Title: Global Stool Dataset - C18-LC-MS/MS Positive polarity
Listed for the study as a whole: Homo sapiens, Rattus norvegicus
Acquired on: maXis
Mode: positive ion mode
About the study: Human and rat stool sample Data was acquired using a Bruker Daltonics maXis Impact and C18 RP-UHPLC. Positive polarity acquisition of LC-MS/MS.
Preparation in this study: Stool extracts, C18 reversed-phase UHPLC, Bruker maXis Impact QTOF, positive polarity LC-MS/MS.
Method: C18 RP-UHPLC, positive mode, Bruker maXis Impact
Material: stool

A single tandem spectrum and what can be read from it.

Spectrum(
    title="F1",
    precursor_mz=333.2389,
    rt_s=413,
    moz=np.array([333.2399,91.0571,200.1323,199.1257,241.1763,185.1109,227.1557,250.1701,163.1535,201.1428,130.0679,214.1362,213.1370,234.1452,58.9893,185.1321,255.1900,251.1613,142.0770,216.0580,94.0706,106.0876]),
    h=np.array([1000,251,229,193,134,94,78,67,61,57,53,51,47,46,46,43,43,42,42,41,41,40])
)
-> Losses from the precursor: C6H6 to 255.1900. No confident formula. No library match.
